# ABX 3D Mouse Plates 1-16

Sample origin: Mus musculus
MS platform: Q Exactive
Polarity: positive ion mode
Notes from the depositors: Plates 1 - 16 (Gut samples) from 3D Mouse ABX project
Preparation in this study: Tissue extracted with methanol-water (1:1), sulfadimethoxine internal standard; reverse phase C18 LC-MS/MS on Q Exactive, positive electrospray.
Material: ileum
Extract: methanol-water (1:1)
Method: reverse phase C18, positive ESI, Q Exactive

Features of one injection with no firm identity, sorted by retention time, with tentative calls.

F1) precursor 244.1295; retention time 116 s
1. 70.0655 : 100% C4H8N+
2. 86.0966 : 22% C5H12N+
3. 244.1298 : 10% C10H18N3O4+ (precursor)
4. 155.0814 : 9% C7H11N2O2+ loss of C3H7NO2
5. 127.0872 : 3%
Annotation: Tentatively Pro-Gly-Ala, CC(NC(=O)CNC(=O)C1CCCN1)C(=O)O or a related isomer (C10H17N3O4, [M+H]+). Likely class: Carboxylic acids and derivatives.
Ranked candidates for C10H17N3O4 [M+H]+: Pro-Gly-Ala, CC(NC(=O)CNC(=O)C1CCCN1)C(=O)O (0.28) | something else (0.72)

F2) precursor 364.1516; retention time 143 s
1. 70.0655 : 100% C4H8N+
2. 235.1075 : 63% C12H15N2O3+
3. 120.0809 : 57% C8H10N+
4. 217.1171 : 46%
5. 84.0812 : 16% C5H10N+
6. 74.0604 : 15% C3H8NO+
7. 86.0968 : 14% C5H12N+
8. 217.1352 : 11%
9. 245.1297 : 11% C14H17N2O2+
10. 263.1029 : 10% C13H15N2O4+
Annotation: Ion formula probably C17H22N3O6+. This scan alone may not settle the call.
Ranked candidates for C17H23N3O7 [M+H-H2O]+: Glu-Ser-Phe, NC(CCC(=O)O)C(=O)NC(CO)C(=O)NC(Cc1ccccc1)C(=O)O (0.21) | something else (0.79)

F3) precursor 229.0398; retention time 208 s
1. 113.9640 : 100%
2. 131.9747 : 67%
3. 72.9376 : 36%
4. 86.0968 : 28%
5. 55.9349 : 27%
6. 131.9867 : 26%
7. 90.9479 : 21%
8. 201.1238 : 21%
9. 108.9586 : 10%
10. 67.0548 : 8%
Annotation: Reads as inorganic or metal-containing ion.

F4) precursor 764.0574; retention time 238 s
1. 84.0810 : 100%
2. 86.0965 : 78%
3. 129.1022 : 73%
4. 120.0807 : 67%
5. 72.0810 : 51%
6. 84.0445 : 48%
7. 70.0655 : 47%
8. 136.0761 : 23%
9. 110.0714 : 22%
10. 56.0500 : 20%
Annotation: Low-mass fragments fit 136.0761 C8H10NO+, 129.1022 C6H13N2O+, 120.0807 C8H10N+, 110.0714 C5H8N3+, 86.0965 C5H12N+, 84.0810 C5H10N+, 84.0445 C4H6NO+, 72.0810 C4H10N+, 70.0655 C4H8N+, 56.0500 C3H6N+. Commonly read as 136.0761 (tyrosine immonium), 120.0807 (phenylalanine immonium), 110.0714 (histidine immonium), though other structures fit. No confident formula. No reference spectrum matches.

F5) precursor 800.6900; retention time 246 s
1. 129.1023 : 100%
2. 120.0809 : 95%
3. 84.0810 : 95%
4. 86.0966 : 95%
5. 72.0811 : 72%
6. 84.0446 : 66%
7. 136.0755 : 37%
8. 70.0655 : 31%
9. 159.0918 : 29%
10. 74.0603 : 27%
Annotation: Low-mass fragments fit 159.0918 C10H11N2+, 136.0755 C8H10NO+, 129.1023 C6H13N2O+, 120.0809 C8H10N+, 86.0966 C5H12N+, 84.0810 C5H10N+, 84.0446 C4H6NO+, 74.0603 C3H8NO+, 72.0811 C4H10N+, 70.0655 C4H8N+. Commonly read as 159.0918 (tryptophan immonium), 136.0755 (tyrosine immonium), 120.0809 (phenylalanine immonium), though other structures fit. No confident formula. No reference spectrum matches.

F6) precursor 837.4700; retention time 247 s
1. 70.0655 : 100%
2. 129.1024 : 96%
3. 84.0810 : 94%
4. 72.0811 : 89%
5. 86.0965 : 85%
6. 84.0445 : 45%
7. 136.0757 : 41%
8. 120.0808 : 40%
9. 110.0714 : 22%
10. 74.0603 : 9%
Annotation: Low-mass fragments fit 136.0757 C8H10NO+, 129.1024 C6H13N2O+, 120.0808 C8H10N+, 110.0714 C5H8N3+, 86.0965 C5H12N+, 84.0810 C5H10N+, 84.0445 C4H6NO+, 74.0603 C3H8NO+, 72.0811 C4H10N+, 70.0655 C4H8N+. Commonly read as 136.0757 (tyrosine immonium), 120.0808 (phenylalanine immonium), 110.0714 (histidine immonium), though other structures fit. No confident formula. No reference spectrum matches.

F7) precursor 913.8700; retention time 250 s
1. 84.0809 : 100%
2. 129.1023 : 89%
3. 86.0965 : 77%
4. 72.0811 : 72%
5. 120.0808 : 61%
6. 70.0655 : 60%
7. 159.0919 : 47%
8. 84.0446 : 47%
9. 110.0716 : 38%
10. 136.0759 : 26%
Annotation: Low-mass fragments fit 159.0919 C10H11N2+, 136.0759 C8H10NO+, 129.1023 C6H13N2O+, 120.0808 C8H10N+, 110.0716 C5H8N3+, 86.0965 C5H12N+, 84.0809 C5H10N+, 84.0446 C4H6NO+, 72.0811 C4H10N+, 70.0655 C4H8N+. Commonly read as 159.0919 (tryptophan immonium), 136.0759 (tyrosine immonium), 120.0808 (phenylalanine immonium), though other structures fit. No confident formula. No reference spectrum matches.

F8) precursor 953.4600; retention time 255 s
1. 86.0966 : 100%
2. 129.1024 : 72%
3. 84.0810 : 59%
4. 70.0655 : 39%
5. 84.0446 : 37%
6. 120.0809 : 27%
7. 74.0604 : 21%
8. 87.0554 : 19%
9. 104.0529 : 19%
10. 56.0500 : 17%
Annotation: Low-mass fragments fit 129.1024 C6H13N2O+, 120.0809 C8H10N+, 87.0554 C3H7N2O+, 86.0966 C5H12N+, 84.0810 C5H10N+, 84.0446 C4H6NO+, 74.0604 C3H8NO+, 70.0655 C4H8N+, 56.0500 C3H6N+. Commonly read as 120.0809 (phenylalanine immonium), 86.0966 (leucine or isoleucine immonium), 84.0810 (lysine or pipecolate immonium), though other structures fit. No confident formula. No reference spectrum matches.

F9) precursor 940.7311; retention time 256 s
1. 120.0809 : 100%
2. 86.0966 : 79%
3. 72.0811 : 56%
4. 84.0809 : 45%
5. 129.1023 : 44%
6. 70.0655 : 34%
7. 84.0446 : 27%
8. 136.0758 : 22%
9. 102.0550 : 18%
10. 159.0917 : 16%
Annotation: Low-mass fragments fit 159.0917 C10H11N2+, 136.0758 C8H10NO+, 129.1023 C6H13N2O+, 120.0809 C8H10N+, 102.0550 C4H8NO2+, 86.0966 C5H12N+, 84.0809 C5H10N+, 84.0446 C4H6NO+, 72.0811 C4H10N+, 70.0655 C4H8N+. Commonly read as 159.0917 (tryptophan immonium), 136.0758 (tyrosine immonium), 120.0809 (phenylalanine immonium), though other structures fit. No confident formula. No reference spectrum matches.

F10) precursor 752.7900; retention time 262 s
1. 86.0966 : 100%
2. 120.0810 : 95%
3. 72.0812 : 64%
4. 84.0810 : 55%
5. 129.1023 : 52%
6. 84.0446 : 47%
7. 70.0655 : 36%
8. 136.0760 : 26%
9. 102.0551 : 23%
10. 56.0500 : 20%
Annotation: Low-mass fragments fit 136.0760 C8H10NO+, 129.1023 C6H13N2O+, 120.0810 C8H10N+, 102.0551 C4H8NO2+, 86.0966 C5H12N+, 84.0810 C5H10N+, 84.0446 C4H6NO+, 72.0812 C4H10N+, 70.0655 C4H8N+, 56.0500 C3H6N+. Commonly read as 136.0760 (tyrosine immonium), 120.0810 (phenylalanine immonium), 86.0966 (leucine or isoleucine immonium), though other structures fit. No confident formula. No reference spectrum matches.

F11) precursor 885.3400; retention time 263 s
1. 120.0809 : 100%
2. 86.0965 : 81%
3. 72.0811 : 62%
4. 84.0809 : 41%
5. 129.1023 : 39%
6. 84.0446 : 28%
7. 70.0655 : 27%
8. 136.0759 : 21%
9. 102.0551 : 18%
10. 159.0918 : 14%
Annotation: Low-mass fragments fit 159.0918 C10H11N2+, 136.0759 C8H10NO+, 129.1023 C6H13N2O+, 120.0809 C8H10N+, 102.0551 C4H8NO2+, 86.0965 C5H12N+, 84.0809 C5H10N+, 84.0446 C4H6NO+, 72.0811 C4H10N+, 70.0655 C4H8N+. Commonly read as 136.0759 (tyrosine immonium), 120.0809 (phenylalanine immonium), 86.0965 (leucine or isoleucine immonium), though other structures fit. No confident formula. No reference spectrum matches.

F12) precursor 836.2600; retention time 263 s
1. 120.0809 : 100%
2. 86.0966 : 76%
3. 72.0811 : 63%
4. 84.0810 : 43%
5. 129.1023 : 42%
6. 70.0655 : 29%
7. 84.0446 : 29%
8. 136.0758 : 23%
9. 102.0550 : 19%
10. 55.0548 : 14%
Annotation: Low-mass fragments fit 136.0758 C8H10NO+, 129.1023 C6H13N2O+, 120.0809 C8H10N+, 102.0550 C4H8NO2+, 86.0966 C5H12N+, 84.0810 C5H10N+, 84.0446 C4H6NO+, 72.0811 C4H10N+, 70.0655 C4H8N+, 55.0548 C4H7+. Commonly read as 136.0758 (tyrosine immonium), 120.0809 (phenylalanine immonium), 86.0966 (leucine or isoleucine immonium), though other structures fit. No confident formula. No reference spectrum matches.

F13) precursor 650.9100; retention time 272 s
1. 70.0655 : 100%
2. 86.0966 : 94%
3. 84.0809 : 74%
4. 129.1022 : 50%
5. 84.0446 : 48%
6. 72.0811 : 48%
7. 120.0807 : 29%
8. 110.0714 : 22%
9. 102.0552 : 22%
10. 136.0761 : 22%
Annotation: Low-mass fragments fit 136.0761 C8H10NO+, 129.1022 C6H13N2O+, 120.0807 C8H10N+, 110.0714 C5H8N3+, 102.0552 C4H8NO2+, 86.0966 C5H12N+, 84.0809 C5H10N+, 84.0446 C4H6NO+, 72.0811 C4H10N+, 70.0655 C4H8N+. Commonly read as 136.0761 (tyrosine immonium), 120.0807 (phenylalanine immonium), 110.0714 (histidine immonium), though other structures fit. No confident formula. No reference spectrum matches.

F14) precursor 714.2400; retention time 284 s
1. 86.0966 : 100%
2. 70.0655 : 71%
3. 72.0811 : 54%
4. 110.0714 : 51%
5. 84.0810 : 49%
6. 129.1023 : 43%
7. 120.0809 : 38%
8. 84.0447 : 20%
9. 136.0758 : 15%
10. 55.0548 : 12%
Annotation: Low-mass fragments fit 136.0758 C8H10NO+, 129.1023 C6H13N2O+, 120.0809 C8H10N+, 110.0714 C5H8N3+, 86.0966 C5H12N+, 84.0810 C5H10N+, 84.0447 C4H6NO+, 72.0811 C4H10N+, 70.0655 C4H8N+, 55.0548 C4H7+. Commonly read as 120.0809 (phenylalanine immonium), 110.0714 (histidine immonium), 86.0966 (leucine or isoleucine immonium), though other structures fit. No confident formula. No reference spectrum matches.

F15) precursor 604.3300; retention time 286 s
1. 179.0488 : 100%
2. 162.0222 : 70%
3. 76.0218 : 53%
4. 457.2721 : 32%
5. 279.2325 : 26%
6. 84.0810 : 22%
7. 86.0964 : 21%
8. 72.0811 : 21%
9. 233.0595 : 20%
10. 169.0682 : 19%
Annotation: Low-mass fragments fit 86.0964 C5H12N+, 84.0810 C5H10N+, 72.0811 C4H10N+. Commonly read as 86.0964 (leucine or isoleucine immonium), 84.0810 (lysine or pipecolate immonium), though other structures fit. No confident formula. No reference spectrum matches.

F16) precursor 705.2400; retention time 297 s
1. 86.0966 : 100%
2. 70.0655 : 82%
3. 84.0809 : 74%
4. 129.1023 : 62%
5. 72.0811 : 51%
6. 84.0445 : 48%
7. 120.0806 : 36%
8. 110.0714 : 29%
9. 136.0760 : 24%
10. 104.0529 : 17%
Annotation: Low-mass fragments fit 136.0760 C8H10NO+, 129.1023 C6H13N2O+, 120.0806 C8H10N+, 110.0714 C5H8N3+, 86.0966 C5H12N+, 84.0809 C5H10N+, 84.0445 C4H6NO+, 72.0811 C4H10N+, 70.0655 C4H8N+. Commonly read as 136.0760 (tyrosine immonium), 120.0806 (phenylalanine immonium), 110.0714 (histidine immonium), though other structures fit. Ranked ion formulas (unconfirmed): C35H37N4O12+ (96% of fragment height). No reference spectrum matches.

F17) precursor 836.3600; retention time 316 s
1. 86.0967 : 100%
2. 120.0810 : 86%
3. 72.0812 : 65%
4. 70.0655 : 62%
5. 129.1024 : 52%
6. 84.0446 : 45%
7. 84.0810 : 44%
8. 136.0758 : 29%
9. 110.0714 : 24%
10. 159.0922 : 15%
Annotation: Low-mass fragments fit 159.0922 C10H11N2+, 136.0758 C8H10NO+, 129.1024 C6H13N2O+, 120.0810 C8H10N+, 110.0714 C5H8N3+, 86.0967 C5H12N+, 84.0810 C5H10N+, 84.0446 C4H6NO+, 72.0812 C4H10N+, 70.0655 C4H8N+. Commonly read as 136.0758 (tyrosine immonium), 120.0810 (phenylalanine immonium), 110.0714 (histidine immonium), though other structures fit. No confident formula. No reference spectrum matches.

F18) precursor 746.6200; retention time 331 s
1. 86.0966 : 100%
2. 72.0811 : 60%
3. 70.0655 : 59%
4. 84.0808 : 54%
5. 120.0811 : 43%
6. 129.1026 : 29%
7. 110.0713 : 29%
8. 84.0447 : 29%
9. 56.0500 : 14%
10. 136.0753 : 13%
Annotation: Low-mass fragments fit 129.1026 C6H13N2O+, 120.0811 C8H10N+, 110.0713 C5H8N3+, 86.0966 C5H12N+, 84.0808 C5H10N+, 84.0447 C4H6NO+, 72.0811 C4H10N+, 70.0655 C4H8N+, 56.0500 C3H6N+. Commonly read as 120.0811 (phenylalanine immonium), 110.0713 (histidine immonium), 86.0966 (leucine or isoleucine immonium), though other structures fit. No confident formula. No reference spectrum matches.

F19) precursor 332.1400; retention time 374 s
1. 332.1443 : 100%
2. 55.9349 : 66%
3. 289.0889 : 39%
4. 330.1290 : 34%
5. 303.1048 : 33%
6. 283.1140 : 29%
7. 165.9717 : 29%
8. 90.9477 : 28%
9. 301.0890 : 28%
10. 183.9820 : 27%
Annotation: Probably not a sample metabolite as such: iron adduct ion, FeC14H27N3ONa+.

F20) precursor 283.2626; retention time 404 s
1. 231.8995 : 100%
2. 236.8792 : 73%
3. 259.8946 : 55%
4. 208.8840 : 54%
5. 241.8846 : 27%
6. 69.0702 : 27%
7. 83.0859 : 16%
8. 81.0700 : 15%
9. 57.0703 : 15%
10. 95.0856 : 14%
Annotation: Ion formula probably C18H35O2+. Much of the strong signal is not assigned to this ion.

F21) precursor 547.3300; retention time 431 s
1. 89.0598 : 100% C4H9O2+
2. 133.0859 : 42% C6H13O3+
3. 104.1071 : 18%
4. 184.0743 : 14%
5. 86.0967 : 6%
6. 87.0445 : 6% C4H7O2+
7. 488.2912 : 5%
8. 155.8497 : 5%
9. 382.0015 : 4%
10. 264.1519 : 4%
Annotation: Tentatively dodecaethylene glycol, OCCOCCOCCOCCOCCOCCOCCOCCOCCOCCOCCOCCO (C24H50O13, [M+H]+). This scan alone may not settle the call.
Ranked candidates for C24H50O13 [M+H]+: dodecaethylene glycol, OCCOCCOCCOCCOCCOCCOCCOCCOCCOCCOCCOCCO (0.58) | something else (0.42)

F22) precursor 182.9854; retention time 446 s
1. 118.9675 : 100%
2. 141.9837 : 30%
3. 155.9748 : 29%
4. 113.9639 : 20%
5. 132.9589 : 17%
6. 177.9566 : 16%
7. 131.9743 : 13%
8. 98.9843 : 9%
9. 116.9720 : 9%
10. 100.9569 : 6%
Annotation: Reads as inorganic or metal-containing ion.

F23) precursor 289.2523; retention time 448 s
1. 289.2525 : 100% C20H33O+ (precursor)
2. 121.1012 : 52% C9H13+
3. 171.0139 : 45%
4. 271.2426 : 40% C20H31+ loss of H2O
5. 81.0702 : 38% C6H9+
6. 95.0855 : 33% C7H11+
7. 93.0700 : 32% C7H9+
8. 107.0855 : 27% C8H11+
9. 135.1170 : 24% C10H15+
10. 109.1010 : 15% C8H13+
Annotation: Ion C20H33O+, likely [M+H-H2O]+ of C20H34O2; structure open. Likely class: Fatty Acyls.

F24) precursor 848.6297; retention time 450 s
1. 89.0598 : 100% C4H9O2+
2. 133.0863 : 56% C6H13O3+
3. 177.1133 : 12% C8H17O4+
4. 136.0760 : 10%
5. 696.5390 : 8%
6. 623.7770 : 8%
7. 87.0440 : 8% C4H7O2+
8. 623.8788 : 8%
9. 184.9677 : 7%
10. 216.2108 : 7%
Annotation: Ion C42H90NO15+, likely [M+NH4]+ of C42H86O15; structure open. Likely class: Organooxygen compounds.
Ranked candidates for C42H86O15 [M+NH4]+: CCCCCCCCCCCCCCOCCOCCOCCOCCOCCOCCOCCOCCOCCOCCOCCOCCOCCOCCO (0.47) | something else (0.53)

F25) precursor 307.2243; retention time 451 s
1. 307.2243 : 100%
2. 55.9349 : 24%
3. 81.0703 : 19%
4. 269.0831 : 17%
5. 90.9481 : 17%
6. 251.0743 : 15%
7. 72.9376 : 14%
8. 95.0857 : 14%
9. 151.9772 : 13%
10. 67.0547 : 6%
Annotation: Ion formula C17H32NaO3+; adduct and structure open. Another ion of the same compound would help confirm this.

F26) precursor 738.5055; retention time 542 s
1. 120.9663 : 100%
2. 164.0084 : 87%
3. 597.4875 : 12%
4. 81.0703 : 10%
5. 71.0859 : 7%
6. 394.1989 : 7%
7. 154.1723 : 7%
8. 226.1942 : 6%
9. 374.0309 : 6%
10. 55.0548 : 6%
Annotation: Ion formula C39H74NNaO8P+; adduct and structure open. Much of the strong signal is not assigned to this ion.

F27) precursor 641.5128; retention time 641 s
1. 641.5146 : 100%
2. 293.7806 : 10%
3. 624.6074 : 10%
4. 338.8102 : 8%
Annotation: Ion formula C39H70NaO5+; adduct and structure open. This scan alone may not settle the call.

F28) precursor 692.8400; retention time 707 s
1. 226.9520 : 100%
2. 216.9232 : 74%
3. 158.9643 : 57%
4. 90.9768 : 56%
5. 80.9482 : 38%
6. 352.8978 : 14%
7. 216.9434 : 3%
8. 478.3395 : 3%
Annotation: Reads as inorganic or metal-containing ion.
